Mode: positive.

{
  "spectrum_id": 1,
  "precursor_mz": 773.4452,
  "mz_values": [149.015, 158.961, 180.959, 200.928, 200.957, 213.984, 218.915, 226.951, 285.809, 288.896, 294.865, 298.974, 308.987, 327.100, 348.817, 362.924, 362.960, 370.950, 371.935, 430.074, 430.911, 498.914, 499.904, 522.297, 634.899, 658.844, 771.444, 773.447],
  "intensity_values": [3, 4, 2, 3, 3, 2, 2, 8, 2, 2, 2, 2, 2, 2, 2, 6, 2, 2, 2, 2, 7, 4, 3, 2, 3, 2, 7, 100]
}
Tentative composition C41H66NaO12+. A better scan would help confirm this. Retention 873 s.

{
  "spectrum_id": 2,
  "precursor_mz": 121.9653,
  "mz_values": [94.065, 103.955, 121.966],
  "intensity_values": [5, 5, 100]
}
Reads as inorganic or metal-containing ion. A better scan would help confirm this. Confidence 0.75. Retention 874 s.

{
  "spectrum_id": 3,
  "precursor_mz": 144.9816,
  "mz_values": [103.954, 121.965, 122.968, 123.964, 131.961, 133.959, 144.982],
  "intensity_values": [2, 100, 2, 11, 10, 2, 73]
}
Reads as inorganic or metal-containing ion. Confidence 0.80. Retention 874 s.

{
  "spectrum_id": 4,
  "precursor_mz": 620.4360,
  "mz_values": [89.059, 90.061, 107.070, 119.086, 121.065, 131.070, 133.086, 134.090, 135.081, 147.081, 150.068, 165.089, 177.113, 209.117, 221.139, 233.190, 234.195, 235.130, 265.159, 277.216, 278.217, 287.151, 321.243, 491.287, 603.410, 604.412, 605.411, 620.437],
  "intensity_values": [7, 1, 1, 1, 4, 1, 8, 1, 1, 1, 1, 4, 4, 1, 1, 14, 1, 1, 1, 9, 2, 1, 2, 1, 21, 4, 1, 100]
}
Tentatively Igepal CA, CC(C)(C)CC(C)(C)c1ccc(OCCOCCOCCOCCOCCOCCOCCOCCOCCO)cc1 (C32H58O10, [M+NH4]+). Confidence 0.59. Retention 874 s.
Possible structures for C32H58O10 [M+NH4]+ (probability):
- Igepal CA, CC(C)(C)CC(C)(C)c1ccc(OCCOCCOCCOCCOCCOCCOCCOCCOCCO)cc1, p=0.59
- CCCCCCCCc1ccc(OCCOCCOCCOCCOCCOCCOCCOCCOCCO)cc1, p=0.13
- not listed, p=0.28
Annotated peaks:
- 620.437: precursor
- 603.410: C32H59O10+ (NH3 lost)
- 491.287: C24H43O10+
- 277.216: C18H29O2+
- 265.159: C19H21O+
- 209.117: C12H17O3+
- 133.086: C6H13O3+
- 131.070: C6H11O3+
- 121.065: C8H9O+
- 119.086: C9H11+
- 89.059: C4H9O2+

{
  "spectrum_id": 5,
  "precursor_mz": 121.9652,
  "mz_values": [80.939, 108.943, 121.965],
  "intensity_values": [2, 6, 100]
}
Reads as inorganic or metal-containing ion. A better scan would help confirm this. Confidence 0.78. Retention 875 s.

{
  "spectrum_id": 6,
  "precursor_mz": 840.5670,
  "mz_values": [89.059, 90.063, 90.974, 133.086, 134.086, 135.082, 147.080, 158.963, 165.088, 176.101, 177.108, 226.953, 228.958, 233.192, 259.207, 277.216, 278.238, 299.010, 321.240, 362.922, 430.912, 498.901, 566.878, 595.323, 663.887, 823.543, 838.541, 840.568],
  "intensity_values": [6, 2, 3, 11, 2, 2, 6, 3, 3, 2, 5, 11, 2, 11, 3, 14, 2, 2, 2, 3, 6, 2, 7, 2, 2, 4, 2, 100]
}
Tentative composition C42H82NO15+. Retention 876 s.

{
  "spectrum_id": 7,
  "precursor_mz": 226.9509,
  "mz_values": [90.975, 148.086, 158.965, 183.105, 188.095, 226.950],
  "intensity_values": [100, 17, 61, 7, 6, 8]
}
Probably not a sample metabolite as such: salt cluster ion, C3H3O6Na4+. A better scan would help confirm this. Confidence 0.95. Retention 876 s.

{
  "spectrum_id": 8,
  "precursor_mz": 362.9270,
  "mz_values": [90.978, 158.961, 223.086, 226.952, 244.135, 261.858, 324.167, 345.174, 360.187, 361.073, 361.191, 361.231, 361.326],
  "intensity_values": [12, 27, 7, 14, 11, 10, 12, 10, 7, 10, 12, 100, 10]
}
Reads as inorganic or metal-containing ion. A better scan would help confirm this. Confidence 0.78. Retention 877 s.

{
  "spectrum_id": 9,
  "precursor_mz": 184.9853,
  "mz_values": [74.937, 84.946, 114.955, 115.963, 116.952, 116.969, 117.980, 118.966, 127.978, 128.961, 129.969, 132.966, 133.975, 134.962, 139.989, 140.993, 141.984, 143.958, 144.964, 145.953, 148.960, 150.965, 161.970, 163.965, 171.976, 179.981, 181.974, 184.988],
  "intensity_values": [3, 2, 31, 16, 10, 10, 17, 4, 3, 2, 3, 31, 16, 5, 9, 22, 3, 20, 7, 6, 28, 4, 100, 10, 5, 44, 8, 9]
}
Reads as inorganic or metal-containing ion. Confidence 0.80. Retention 879 s.

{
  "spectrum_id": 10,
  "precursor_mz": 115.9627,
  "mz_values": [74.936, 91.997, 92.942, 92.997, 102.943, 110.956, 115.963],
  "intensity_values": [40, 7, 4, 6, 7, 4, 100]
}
Reads as inorganic or metal-containing ion. A better scan would help confirm this. Confidence 0.77. Retention 880 s.

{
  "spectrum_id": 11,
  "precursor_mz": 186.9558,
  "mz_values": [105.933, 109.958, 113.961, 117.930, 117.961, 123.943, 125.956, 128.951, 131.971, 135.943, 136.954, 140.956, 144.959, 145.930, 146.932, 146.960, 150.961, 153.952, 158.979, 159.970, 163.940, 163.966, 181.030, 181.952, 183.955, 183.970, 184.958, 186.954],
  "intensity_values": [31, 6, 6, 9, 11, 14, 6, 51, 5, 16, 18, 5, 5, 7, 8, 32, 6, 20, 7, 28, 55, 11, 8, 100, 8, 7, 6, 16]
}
Reads as inorganic or metal-containing ion. Confidence 0.80. Retention 889 s.

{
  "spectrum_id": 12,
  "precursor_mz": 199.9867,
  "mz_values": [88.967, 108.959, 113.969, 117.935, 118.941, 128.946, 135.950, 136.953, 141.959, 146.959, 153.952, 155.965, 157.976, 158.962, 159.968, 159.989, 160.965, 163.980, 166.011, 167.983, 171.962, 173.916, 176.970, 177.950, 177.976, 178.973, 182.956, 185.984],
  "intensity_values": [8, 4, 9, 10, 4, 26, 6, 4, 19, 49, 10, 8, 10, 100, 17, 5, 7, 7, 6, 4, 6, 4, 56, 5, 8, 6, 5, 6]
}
Reads as inorganic or metal-containing ion. Confidence 0.80. Retention 890 s.

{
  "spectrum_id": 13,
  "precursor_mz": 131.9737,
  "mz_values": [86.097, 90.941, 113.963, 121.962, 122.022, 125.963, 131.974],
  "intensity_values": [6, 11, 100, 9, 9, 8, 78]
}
Reads as inorganic or metal-containing ion. Confidence 0.80. Retention 891 s.

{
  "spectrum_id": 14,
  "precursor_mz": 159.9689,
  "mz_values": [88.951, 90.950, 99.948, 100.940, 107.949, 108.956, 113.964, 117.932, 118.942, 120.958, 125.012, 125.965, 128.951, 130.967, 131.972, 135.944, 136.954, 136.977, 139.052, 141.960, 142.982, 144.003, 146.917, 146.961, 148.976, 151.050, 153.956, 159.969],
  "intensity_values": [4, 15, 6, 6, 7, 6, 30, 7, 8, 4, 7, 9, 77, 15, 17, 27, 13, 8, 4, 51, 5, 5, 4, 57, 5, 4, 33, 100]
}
Reads as inorganic or metal-containing ion. Confidence 0.80. Retention 892 s.

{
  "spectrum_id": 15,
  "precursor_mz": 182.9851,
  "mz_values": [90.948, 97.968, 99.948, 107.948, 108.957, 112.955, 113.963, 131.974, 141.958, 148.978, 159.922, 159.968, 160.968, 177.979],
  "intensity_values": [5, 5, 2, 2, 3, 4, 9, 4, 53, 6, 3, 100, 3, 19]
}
Reads as inorganic or metal-containing ion. Confidence 0.80. Retention 893 s.

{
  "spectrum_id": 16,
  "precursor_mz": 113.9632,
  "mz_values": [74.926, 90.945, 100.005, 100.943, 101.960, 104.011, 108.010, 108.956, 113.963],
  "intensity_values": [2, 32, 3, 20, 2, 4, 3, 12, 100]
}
Probably not a sample metabolite as such: iron adduct ion, FeC2H4NO+. Confidence 0.96. Retention 895 s.

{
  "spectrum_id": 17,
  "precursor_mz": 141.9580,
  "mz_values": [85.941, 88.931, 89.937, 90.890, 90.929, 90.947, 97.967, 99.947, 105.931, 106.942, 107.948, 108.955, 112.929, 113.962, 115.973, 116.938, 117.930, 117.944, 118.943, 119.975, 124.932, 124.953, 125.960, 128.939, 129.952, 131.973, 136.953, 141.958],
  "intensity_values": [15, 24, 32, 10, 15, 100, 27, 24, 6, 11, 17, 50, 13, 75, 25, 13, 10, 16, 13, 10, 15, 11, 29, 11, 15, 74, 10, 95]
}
Reads as inorganic or metal-containing ion. A better scan would help confirm this. Confidence 0.78. Retention 895 s.

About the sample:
Source: Citrus sinensis
Acquired on: maXis 4G
Sample metadata: extract: ethanol (100%); material: leaf
Data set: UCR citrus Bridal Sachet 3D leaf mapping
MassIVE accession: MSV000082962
